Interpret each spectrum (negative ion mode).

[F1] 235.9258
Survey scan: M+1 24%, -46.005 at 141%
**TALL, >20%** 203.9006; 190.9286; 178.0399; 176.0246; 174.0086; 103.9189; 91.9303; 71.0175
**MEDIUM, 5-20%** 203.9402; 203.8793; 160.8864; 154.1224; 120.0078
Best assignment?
Reads as inorganic or metal-containing ion. A better scan would help confirm this. Estimated probability 0.78. RT 26.1 min. CE 21.5.

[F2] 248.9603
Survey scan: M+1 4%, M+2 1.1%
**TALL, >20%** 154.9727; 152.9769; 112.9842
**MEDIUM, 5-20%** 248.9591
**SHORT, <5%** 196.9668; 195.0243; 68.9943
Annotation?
Reads as inorganic or metal-containing ion. Estimated probability 0.80. RT 26.1 min. CE 21.5.

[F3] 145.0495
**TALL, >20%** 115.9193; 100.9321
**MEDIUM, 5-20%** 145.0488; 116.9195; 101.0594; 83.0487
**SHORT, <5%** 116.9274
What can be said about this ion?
Reads as inorganic or metal-containing ion. Estimated probability 0.80. The spectrum may be mixed. RT 26.0 min. CE 21.5.

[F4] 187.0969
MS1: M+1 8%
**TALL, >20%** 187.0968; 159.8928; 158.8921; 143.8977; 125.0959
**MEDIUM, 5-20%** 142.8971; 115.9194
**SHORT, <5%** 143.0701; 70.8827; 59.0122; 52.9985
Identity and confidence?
Reads as inorganic or metal-containing ion. A better scan would help confirm this. Estimated probability 0.78. RT 26.0 min. CE 21.5.

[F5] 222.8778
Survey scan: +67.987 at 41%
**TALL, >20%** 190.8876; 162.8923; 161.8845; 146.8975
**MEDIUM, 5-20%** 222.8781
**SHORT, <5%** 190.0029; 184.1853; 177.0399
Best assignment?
Reads as inorganic or metal-containing ion. Estimated probability 0.80. RT 26.0 min. CE 21.5.

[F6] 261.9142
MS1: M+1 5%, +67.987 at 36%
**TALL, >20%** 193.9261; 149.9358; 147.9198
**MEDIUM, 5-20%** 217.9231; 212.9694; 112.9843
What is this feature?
Reads as inorganic or metal-containing ion. Estimated probability 0.80. RT 26.0 min. CE 21.5.

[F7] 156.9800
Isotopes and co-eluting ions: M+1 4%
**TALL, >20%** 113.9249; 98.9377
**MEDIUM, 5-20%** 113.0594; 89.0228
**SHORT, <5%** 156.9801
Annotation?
Reads as inorganic or metal-containing ion. Estimated probability 0.80. RT 26.0 min. CE 21.5.

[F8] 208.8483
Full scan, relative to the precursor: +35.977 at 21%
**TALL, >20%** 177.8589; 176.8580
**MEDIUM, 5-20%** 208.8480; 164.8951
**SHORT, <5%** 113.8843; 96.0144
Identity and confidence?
Reads as inorganic or metal-containing ion. Estimated probability 0.80. RT 26.1 min. CE 21.5.

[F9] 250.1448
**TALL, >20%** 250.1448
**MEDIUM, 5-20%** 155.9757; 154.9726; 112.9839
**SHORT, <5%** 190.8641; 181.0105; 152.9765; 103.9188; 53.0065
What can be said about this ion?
Reads as inorganic or metal-containing ion. A better scan would help confirm this. Estimated probability 0.78. The spectrum may be mixed. RT 26.1 min. CE 21.5.

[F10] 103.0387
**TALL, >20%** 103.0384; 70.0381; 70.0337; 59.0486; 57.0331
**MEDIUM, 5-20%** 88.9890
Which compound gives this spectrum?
Losses from the precursor: CO2 to 59.0486, CH2O2 to 57.0331. RT 26.1 min. CE 21.5.

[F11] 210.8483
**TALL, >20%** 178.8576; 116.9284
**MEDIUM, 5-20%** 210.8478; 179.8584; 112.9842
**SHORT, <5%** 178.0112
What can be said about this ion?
Reads as inorganic or metal-containing ion. Estimated probability 0.80. The spectrum may be mixed. RT 26.1 min. CE 21.5.

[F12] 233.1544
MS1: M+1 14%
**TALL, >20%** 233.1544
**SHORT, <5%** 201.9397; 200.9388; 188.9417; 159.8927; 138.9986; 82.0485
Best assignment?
Reads as inorganic or metal-containing ion. A better scan would help confirm this. Estimated probability 0.78. RT 26.0 min. CE 21.5.

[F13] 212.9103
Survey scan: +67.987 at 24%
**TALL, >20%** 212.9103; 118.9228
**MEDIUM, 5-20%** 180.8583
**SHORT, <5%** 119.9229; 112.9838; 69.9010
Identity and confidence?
Reads as inorganic or metal-containing ion. Estimated probability 0.80. RT 26.0 min. CE 21.5.

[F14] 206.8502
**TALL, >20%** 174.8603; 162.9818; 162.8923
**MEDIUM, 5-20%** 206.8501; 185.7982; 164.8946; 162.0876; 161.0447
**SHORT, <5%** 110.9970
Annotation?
Reads as inorganic or metal-containing ion. Estimated probability 0.80. The spectrum may be mixed. RT 26.1 min. CE 21.5.

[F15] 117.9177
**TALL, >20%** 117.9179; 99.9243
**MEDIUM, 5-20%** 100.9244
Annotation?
Reads as inorganic or metal-containing ion. A better scan would help confirm this. Estimated probability 0.78. The spectrum may be mixed. RT 26.0 min. CE 21.5.

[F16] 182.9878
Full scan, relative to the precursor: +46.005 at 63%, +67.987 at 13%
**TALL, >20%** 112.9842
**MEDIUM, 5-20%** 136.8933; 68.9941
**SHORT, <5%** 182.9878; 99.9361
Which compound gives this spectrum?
Reads as inorganic or metal-containing ion. Estimated probability 0.80. RT 26.0 min. CE 21.5.

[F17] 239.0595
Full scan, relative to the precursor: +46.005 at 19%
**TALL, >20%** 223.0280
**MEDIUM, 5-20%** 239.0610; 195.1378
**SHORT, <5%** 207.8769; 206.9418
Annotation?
Candidate ion formulas, none certain: C8H15O6S- (41% of fragment height); C11H12ClN2O2- (41% of fragment height). RT 26.1 min. CE 21.5.

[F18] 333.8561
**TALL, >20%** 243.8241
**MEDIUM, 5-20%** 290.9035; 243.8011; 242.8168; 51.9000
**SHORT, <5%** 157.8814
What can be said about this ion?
Reads as inorganic or metal-containing ion. A better scan would help confirm this. Estimated probability 0.78. RT 26.1 min. CE 21.5.

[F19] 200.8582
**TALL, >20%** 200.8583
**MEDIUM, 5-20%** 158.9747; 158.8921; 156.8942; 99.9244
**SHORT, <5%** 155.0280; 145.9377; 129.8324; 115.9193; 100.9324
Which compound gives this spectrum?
Reads as inorganic or metal-containing ion. Estimated probability 0.80. The spectrum may be mixed. RT 26.0 min. CE 21.5.

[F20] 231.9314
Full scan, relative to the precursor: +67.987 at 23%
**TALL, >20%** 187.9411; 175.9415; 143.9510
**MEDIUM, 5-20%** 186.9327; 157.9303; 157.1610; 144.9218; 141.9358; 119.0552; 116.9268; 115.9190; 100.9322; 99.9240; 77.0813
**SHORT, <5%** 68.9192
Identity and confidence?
Reads as inorganic or metal-containing ion. Estimated probability 0.80. RT 26.0 min. CE 21.5.

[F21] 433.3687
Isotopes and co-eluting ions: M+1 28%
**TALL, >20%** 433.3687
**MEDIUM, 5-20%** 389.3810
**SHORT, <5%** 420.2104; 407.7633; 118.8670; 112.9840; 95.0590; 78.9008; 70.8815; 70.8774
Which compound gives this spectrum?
Ion formula C28H49O3-; adduct and structure open. A better scan would help confirm this. RT 26.0 min. CE 21.5.

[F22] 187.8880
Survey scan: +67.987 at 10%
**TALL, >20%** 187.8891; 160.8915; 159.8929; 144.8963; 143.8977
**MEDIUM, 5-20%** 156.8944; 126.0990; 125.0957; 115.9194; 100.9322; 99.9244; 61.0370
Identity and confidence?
Reads as inorganic or metal-containing ion. Estimated probability 0.80. RT 26.1 min. CE 21.5.

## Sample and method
Sample origin: Solanum lycopersicum
Mass spectrometer: Thermo Q Exactive Plus Orbitrap
Run details: method: C30 reversed phase, negative mode; material: roots; extract: isopropanol/chloroform/methanol lipid extraction; treatment: hypoxia (48 h waterlogging); strain: Moneymaker
Title: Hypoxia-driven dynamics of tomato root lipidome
